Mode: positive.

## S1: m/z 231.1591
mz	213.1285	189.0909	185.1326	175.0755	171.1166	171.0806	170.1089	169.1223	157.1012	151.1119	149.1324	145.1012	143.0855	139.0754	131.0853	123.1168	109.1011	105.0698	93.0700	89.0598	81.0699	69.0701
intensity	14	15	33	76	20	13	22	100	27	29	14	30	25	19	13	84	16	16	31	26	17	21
Tentative composition C12H23O4+. Observed at 137 s.
Assigned peaks: 69.0701 C5H9+; 81.0699 C6H9+; 89.0598 C4H9O2+; 93.0700 C7H9+; 105.0698 C8H9+; 109.1011 C8H13+; 123.1168 C9H15+; 131.0853 C10H11+; 143.0855 C11H11+; 145.1012 C11H13+; 149.1324 C11H17+; 151.1119 C10H15O+; 169.1223 C10H17O2+

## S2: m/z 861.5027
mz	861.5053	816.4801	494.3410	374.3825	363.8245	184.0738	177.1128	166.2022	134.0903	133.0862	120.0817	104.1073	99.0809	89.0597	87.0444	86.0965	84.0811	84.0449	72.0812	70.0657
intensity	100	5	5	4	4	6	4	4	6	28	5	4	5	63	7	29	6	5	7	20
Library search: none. No formula scored well. Small ions: 104.1073 C5H14NO+, 99.0809 C6H11O+, 89.0597 C4H9O2+, 87.0444 C4H7O2+, 86.0965 C5H12N+, 84.0811 C5H10N+, 84.0449 C4H6NO+, 72.0812 C4H10N+, 70.0657 C4H8N+. Observed at 157 s.

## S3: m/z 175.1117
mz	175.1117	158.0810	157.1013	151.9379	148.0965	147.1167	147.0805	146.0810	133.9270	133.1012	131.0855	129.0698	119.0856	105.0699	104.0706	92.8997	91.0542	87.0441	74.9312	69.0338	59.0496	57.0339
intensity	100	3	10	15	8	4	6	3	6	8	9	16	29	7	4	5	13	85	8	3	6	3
Tentative composition C12H15O+. Observed at 168 s.

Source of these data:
Source given for the study: environmental samples
Mass spectrometer: Q Exactive
Preparation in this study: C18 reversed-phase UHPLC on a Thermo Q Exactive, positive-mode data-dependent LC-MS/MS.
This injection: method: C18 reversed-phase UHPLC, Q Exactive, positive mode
Data set: EMP 500 Metabolomics
Keywords: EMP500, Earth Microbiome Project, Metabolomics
